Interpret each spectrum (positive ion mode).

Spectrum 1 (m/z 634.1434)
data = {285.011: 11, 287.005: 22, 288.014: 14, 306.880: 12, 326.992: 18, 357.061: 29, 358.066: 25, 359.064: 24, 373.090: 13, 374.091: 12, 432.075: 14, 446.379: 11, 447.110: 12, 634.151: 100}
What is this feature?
Ranked ion formulas (unconfirmed): C28H28NO16+, score 0.17. Retention 481 s.

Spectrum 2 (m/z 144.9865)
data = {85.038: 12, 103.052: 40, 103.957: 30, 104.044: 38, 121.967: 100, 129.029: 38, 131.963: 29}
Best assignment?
Reads as inorganic or metal-containing ion. This scan alone may not settle the call. Retention 515 s.

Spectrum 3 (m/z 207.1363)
data = {150.064: 30, 165.112: 60, 166.097: (100, "C6H10N6+•"), 198.033: 30}
Which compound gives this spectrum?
Best ion formula, uncertain: C9H15N6+. Retention 529 s.
Ranked candidates for C9H14N6 [M+H]+: 2-N,2-N-bis(prop-2-enyl)-1,3,5-triazine-2,4,6-triamine, C=CCN(CC=C)c1nc(N)nc(N)n1, p=0.30; none of these, p=0.70

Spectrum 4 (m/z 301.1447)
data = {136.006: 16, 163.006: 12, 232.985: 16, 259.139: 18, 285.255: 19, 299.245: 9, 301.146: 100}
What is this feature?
Best ion formula, uncertain: C18H21O4+. This scan alone may not settle the call. Retention 374 s.

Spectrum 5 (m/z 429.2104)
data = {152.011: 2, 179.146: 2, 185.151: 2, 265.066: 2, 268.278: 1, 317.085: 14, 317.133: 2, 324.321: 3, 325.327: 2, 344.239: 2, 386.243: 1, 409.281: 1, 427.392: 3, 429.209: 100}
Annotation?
Best ion formula, uncertain: C20H38NaO4S2+. This ion alone may not settle the call. Retention 483 s.

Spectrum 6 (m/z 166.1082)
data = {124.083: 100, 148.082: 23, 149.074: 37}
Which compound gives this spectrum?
Best ion formula, uncertain: C7H12N5+. This scan alone may not settle the call. Retention 564 s.

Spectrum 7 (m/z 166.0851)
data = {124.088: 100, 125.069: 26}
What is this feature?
Best ion formula, uncertain: C9H12NO2+. This scan alone may not settle the call. Retention 570 s.

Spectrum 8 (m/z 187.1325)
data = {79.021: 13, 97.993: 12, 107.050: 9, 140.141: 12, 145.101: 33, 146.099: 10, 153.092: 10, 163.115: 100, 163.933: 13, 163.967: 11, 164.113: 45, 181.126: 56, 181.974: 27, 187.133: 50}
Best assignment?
No annotation. Retention 202 s.

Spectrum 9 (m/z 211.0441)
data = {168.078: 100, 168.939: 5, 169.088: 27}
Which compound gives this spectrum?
Best ion formula, uncertain: C6H11O8+. Much of the strong signal is not assigned to this ion. Retention 456 s.

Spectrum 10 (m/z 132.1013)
data = {86.097: (71, "C5H12N+ (loss of CH2O2)"), 113.965: 17, 132.102: (100, "C6H14NO2+ precursor")}
Identity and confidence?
C6H14NO2+; most likely C6H13NO2 as [M+H]+. No structure assigned. Likely class: Carboxylic acids and derivatives. Retention 173 s.
Ranked candidates for C6H13NO2 [M+H]+: Leucine, CC(C)CC(N)C(=O)O, p=0.14; Isoleucine, CCC(C)C(N)C(=O)O, p=0.05; none of these, p=0.81

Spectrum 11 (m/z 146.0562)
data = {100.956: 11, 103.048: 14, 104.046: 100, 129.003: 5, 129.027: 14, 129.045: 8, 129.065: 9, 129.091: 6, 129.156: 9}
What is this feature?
C4H8N3O3+; most likely C4H7N3O3 as [M+H]+. No structure assigned. Retention 418 s.

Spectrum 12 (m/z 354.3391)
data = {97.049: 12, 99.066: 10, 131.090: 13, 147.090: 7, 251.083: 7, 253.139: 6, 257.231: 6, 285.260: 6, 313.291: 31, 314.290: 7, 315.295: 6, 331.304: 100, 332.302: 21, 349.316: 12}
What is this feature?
Best ion formula, uncertain: C22H44NO2+. This scan alone may not settle the call. Much of the strong signal is not assigned to this ion. Retention 470 s.

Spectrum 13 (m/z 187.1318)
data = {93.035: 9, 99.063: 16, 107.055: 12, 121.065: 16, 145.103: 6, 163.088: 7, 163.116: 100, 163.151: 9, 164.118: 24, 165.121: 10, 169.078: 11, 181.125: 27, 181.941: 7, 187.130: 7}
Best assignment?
Best ion formula, uncertain: C10H19O3+. This scan alone may not settle the call. Much of the strong signal is not assigned to this ion. Retention 227 s.

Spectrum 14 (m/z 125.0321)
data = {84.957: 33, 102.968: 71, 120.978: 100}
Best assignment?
Best ion formula, uncertain: C3H6N2NaO2+. Retention 258 s.

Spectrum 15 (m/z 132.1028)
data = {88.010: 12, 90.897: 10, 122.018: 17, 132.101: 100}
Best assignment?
Best ion formula, uncertain: C6H14NO2+. This scan alone may not settle the call. Retention 101 s.

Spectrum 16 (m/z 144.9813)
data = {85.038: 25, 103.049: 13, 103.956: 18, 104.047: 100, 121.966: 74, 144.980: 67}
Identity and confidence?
Best ion formula, uncertain: C2H7ClO3P+. Much of the strong signal is not assigned to this ion. Retention 475 s.

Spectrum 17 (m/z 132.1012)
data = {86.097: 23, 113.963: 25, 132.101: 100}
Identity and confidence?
C6H14NO2+; most likely C6H13NO2 as [M+H]+. No structure assigned. Retention 85 s.

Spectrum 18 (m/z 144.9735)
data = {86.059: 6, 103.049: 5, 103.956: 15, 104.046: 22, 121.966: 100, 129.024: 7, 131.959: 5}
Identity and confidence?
Reads as inorganic or metal-containing ion. Retention 534 s.

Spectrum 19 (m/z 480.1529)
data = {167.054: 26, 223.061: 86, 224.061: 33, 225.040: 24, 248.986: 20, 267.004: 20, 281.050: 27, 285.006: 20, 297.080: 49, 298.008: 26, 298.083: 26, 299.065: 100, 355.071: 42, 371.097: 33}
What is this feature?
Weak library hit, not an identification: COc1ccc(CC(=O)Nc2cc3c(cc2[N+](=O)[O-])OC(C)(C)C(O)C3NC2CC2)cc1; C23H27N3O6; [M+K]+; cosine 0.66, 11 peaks. Retention 418 s.

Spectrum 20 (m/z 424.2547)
data = {136.974: (7, "C3H5O2S2+"), 164.970: 9, 182.977: (100, "C4H7O4S2+"), 184.978: 13, 185.982: 7, 206.129: 8, 233.172: 7, 237.109: 6, 295.105: 9, 299.188: (6, "C17H31S2+"), 324.319: 12, 365.109: 9, 400.253: 7, 407.216: 9}
Which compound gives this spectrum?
Best ion formula, uncertain: C20H42NO4S2+. This ion alone may not settle the call. Retention 483 s.

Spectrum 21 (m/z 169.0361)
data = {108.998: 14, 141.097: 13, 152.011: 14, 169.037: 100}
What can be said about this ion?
Best ion formula, uncertain: C5H5N4O3+. Retention 532 s.

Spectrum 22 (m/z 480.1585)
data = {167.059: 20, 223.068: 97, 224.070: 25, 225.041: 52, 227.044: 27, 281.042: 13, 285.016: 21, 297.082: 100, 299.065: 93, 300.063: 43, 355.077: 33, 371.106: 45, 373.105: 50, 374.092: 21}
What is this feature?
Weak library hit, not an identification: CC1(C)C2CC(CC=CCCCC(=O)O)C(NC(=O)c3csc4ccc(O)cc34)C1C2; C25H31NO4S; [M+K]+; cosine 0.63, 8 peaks. Retention 417 s.

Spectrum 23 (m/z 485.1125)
data = {139.032: 6, 144.066: (7, "C6H10NO3+"), 173.081: 8, 217.142: 6, 223.063: 6, 225.052: 21, 228.068: (6, "C10H14NO3S+"), 299.064: 9, 301.058: 10, 319.118: 6, 341.155: (7, "C22H21FNNa+•"), 362.024: 6, 377.073: 8, 485.109: (100, "C23H21F3N2NaO3S+ precursor")}
Best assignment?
Best ion formula, uncertain: C23H21F3N2NaO3S+. This ion alone may not settle the call. Retention 417 s.

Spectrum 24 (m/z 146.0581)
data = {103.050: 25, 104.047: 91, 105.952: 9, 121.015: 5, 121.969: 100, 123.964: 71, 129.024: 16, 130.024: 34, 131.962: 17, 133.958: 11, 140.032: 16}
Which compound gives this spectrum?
Precursor loses C2H2O to 104.047. Retention 510 s.

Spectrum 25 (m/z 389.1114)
data = {167.056: 20, 202.129: 11, 209.005: 12, 223.064: 100, 224.072: 31, 225.038: 23, 226.042: 14, 227.025: 13, 297.088: (29, "C19H12F3+ (loss of CH4N2O3)"), 299.063: 44, 300.064: 13, 300.935: 9, 302.069: 9, 310.946: 9}
Best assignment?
Best ion formula, uncertain: C20H16F3N2O3+. This scan alone may not settle the call. Retention 377 s.
Ranked candidates for C20H17F3N2O4 [M+H-H2O]+: floctafenine, O=C(OCC(O)CO)c1ccccc1Nc1ccnc2c(C(F)(F)F)cccc12, p=0.11; none of these, p=0.89

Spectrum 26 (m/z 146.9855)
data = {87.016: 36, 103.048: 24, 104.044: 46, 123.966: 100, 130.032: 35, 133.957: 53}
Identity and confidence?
Reads as inorganic or metal-containing ion. Retention 557 s.

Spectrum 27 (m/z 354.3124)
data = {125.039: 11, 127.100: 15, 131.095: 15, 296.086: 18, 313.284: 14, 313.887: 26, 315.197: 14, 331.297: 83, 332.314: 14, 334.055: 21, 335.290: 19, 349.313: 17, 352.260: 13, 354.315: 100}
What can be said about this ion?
The ion is C23H41NNa+. This ion alone may not settle the call. Much of the strong signal is not assigned to this ion. Retention 365 s.

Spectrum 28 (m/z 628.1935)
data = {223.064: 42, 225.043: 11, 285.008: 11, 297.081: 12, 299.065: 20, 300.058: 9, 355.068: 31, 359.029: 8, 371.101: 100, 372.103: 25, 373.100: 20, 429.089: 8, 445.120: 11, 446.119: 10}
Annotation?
Reads as siloxane background ion. Retention 481 s.

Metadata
Instrument: maXis
Run type: blank
Project: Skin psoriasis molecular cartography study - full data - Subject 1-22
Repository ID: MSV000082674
